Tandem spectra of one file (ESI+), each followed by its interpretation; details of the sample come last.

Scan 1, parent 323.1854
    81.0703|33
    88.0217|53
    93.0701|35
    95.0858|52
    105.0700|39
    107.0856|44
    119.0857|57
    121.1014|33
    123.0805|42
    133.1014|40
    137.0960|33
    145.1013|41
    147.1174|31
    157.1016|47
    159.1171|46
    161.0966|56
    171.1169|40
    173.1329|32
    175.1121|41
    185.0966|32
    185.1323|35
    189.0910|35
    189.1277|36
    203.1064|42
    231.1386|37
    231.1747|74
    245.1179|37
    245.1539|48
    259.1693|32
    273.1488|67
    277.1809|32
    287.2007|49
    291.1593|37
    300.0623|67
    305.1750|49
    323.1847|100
Mass differences fit H2O to 305.1750, CH4O to 291.1593, CH2O2 to 277.1809, CH2O2 + H2O to 259.1693. Fragment formulas: 273.1488 C17H21O3+, 231.1747 C16H23O+, 119.0857 C9H11+. C18H27O5+; most likely C18H26O5 as [M+H]+. No structure assigned. Observed at 503 s.

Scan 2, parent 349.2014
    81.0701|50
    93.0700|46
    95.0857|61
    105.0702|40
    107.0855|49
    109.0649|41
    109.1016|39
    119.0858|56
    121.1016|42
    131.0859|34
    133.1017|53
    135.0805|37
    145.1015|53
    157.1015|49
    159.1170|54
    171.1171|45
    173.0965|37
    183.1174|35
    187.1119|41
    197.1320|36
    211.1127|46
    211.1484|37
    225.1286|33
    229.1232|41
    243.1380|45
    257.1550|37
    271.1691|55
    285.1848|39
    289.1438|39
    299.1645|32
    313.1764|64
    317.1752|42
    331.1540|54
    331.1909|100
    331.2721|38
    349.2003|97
Mass differences fit H2O to 331.1909, CH4O to 317.1752, CH2O2 + H2O to 285.1848. C20H29O5+; most likely C20H28O5 as [M+H]+. No structure assigned. Observed at 503 s.
Structure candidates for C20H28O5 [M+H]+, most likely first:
CC(C)C12C=C3C(O)CC4C5(C)CCC(OC5=O)C4(C)C3(CC1)OO2 (0.06)
Tricholomalide A, C=C1COC2C3C(=O)CC(C(C)C)C3(C)CC3OC(=O)CC3(C)C12O (0.06)
none of these (0.88)

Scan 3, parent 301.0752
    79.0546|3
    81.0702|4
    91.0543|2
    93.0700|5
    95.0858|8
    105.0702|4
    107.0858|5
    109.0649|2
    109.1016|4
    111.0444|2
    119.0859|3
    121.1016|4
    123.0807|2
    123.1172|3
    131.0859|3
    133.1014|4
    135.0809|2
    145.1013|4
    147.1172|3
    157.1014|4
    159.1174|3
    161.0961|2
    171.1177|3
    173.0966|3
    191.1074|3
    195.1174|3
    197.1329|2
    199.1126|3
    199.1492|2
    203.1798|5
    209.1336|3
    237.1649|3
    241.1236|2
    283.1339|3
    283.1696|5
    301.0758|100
Ion formula probably C18H15NaOP+. This ion alone may not settle the call. Observed at 504 s.

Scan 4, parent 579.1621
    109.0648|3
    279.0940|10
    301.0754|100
Ion formula probably C36H30NaO2P2+. This ion alone may not settle the call. Observed at 504 s.

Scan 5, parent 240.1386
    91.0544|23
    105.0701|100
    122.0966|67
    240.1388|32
Assigned ions: 122.0966 C8H12N+, 105.0701 C8H9+. Likely 2-phenyl-N-(2-phenylethyl)acetamide, O=C(Cc1ccccc1)NCCc1ccccc1 (C16H17NO, [M+H]+). Class: Benzene and substituted derivatives. Observed at 505 s.
Structure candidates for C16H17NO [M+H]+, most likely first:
2-phenyl-N-(2-phenylethyl)acetamide, O=C(Cc1ccccc1)NCCc1ccccc1 (0.72)
none of these (0.28)

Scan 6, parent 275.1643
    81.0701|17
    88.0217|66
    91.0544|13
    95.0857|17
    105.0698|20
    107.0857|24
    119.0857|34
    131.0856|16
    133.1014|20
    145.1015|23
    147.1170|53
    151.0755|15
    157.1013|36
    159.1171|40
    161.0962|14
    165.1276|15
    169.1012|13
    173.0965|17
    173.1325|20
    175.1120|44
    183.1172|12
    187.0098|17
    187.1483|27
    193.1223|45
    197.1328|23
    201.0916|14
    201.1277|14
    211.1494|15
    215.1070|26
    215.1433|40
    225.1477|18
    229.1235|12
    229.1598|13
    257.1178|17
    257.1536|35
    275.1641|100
Mass differences fit H2O to 257.1536, CH2O2 to 229.1598, C2H4O2 to 215.1433, CH2O2 + H2O to 211.1494. Ion formula C17H23O3+; adduct and structure open. A better scan would help confirm this. Observed at 506 s.

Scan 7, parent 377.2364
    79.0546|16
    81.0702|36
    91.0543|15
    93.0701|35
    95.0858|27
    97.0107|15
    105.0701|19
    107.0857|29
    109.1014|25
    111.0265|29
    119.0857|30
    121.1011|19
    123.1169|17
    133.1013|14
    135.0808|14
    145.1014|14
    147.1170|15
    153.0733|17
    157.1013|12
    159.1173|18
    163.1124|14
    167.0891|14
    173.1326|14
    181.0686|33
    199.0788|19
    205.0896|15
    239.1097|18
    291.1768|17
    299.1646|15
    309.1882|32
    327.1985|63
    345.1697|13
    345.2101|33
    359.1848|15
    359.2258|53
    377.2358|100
Mass differences fit H2O to 359.2258, CH4O to 345.2101. Low-mass fragments fit 119.0857 C9H11+, 93.0701 C7H9+, 81.0702 C6H9+. Tentative formulas, best first: C19H37O5S+ 0.75. If right, neutral C19H36O5S, [M+H]+. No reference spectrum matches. Observed at 507 s.

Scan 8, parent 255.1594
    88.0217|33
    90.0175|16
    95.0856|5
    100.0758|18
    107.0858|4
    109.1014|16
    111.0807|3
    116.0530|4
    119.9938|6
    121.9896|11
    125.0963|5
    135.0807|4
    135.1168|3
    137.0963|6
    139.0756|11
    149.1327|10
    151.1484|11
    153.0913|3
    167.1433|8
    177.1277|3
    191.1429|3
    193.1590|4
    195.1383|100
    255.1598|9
Mass differences fit C2H4O2 to 195.1383, C6H10O4 to 109.1014. C14H23O4+; most likely C14H22O4 as [M+H]+. No structure assigned. Observed at 507 s.

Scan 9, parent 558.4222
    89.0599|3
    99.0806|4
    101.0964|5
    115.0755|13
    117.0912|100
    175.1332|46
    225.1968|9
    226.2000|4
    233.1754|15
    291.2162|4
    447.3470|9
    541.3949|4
[M+NH4]+ of C27H56O10; best candidate, uncertain: PPG (9), CC(O)COC(C)COC(C)COC(C)COC(C)COC(C)COC(C)COC(C)COC(C)CO. Class: Organooxygen compounds. Observed at 507 s.
Structure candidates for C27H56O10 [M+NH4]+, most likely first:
PPG (9), CC(O)COC(C)COC(C)COC(C)COC(C)COC(C)COC(C)COC(C)COC(C)CO (0.66)
none of these (0.34)

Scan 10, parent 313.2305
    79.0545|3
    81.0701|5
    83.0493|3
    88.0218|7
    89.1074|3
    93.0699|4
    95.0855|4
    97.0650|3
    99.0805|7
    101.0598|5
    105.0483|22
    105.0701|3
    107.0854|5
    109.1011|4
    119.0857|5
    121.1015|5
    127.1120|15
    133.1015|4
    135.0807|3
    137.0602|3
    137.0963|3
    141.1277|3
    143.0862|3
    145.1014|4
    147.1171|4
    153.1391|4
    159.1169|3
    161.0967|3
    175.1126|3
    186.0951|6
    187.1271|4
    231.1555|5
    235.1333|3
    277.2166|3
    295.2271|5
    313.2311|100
Low-mass fragments fit 127.1120 C8H15O+, 101.0598 C5H9O2+, 99.0805 C6H11O+. Tentative formulas, best first: C17H33N2OS+ 0.14. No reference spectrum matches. Observed at 508 s.

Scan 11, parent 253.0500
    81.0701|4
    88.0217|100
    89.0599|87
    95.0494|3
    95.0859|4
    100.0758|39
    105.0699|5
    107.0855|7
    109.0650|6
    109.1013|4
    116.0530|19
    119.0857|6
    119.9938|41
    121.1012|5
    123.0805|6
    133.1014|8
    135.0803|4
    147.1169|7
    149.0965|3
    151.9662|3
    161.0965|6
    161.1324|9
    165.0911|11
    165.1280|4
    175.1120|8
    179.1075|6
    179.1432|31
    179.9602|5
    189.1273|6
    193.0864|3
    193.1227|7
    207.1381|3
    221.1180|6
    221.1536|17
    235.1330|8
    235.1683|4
C8H17N2OS3+; most likely C8H16N2OS3 as [M+H]+. No structure assigned. A better scan would help confirm this. Observed at 509 s.
Structure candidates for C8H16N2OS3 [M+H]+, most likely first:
CCN(CC)C(=S)SSC(=O)N(C)C (in silico) (0.06)
CCN(CC)C(=O)SSC(=S)N(C)C (in silico) (0.06)
none of these (0.88)

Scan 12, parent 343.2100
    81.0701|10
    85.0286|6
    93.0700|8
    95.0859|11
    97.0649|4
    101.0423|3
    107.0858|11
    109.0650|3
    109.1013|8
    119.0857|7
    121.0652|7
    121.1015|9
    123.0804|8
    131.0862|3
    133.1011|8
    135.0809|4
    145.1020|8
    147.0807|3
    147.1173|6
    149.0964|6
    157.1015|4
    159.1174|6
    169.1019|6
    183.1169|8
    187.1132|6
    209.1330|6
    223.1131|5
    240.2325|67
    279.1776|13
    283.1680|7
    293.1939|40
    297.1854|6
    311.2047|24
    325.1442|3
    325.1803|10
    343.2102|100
Low-mass fragments fit 107.0858 C8H11+, 95.0859 C7H11+, 81.0701 C6H9+. No formula scored well. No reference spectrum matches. Observed at 509 s.

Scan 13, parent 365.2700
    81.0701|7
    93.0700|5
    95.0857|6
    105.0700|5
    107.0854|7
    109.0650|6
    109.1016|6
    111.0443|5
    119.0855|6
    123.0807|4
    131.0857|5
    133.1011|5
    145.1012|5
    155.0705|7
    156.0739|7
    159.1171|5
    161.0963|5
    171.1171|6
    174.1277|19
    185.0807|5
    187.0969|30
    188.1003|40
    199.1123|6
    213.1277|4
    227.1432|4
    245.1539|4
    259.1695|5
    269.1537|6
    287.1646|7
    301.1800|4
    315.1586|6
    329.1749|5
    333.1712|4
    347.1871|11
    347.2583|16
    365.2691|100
Peaks explained: 347.2583 C22H35O3+, 187.0969 C9H15O4+, 107.0854 C8H11+. Ion formula probably C22H37O4+. Observed at 509 s.

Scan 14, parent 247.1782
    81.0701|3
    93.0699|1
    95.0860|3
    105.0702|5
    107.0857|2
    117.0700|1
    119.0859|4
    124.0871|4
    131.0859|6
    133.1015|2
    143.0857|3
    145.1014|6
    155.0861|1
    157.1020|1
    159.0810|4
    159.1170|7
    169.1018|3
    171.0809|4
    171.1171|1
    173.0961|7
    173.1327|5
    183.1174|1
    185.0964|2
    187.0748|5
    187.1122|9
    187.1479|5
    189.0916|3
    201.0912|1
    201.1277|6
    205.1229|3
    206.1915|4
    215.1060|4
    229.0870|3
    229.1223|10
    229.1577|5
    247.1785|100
Ion formula probably C13H24N2NaO+. This ion alone may not settle the call. Observed at 510 s.

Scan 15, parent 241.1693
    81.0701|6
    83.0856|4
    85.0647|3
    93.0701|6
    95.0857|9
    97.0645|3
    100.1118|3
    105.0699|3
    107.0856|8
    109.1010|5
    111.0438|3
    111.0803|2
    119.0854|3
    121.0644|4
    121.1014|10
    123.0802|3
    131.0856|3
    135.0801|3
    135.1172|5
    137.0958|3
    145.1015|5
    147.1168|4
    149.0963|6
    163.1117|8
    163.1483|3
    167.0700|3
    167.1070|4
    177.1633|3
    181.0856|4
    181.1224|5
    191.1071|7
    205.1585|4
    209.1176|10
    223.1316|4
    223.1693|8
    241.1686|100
Low-mass fragments fit 121.1014 C9H13+, 107.0856 C8H11+, 95.0857 C7H11+. No formula scored well. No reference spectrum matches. Observed at 512 s.

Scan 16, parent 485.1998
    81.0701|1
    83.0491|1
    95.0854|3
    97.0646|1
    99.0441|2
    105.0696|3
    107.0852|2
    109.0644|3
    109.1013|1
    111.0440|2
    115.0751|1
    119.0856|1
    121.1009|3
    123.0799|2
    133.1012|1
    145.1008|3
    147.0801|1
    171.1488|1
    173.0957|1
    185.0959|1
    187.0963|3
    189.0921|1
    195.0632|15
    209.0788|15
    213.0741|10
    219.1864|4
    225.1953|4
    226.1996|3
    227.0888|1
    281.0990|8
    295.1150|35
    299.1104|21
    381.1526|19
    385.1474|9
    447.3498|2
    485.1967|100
Low-mass fragments fit 145.1008 C11H13+, 121.1009 C9H13+, 95.0854 C7H11+. Tentative formulas, best first: C21H34NaO11+ 0.44. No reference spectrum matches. Observed at 512 s.

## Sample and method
Source given for the study: environmental samples
Instrument: Q Exactive
Setting: coral reef, Moorea
Material: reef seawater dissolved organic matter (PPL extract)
Extract: solid-phase extraction (PPL)
Title: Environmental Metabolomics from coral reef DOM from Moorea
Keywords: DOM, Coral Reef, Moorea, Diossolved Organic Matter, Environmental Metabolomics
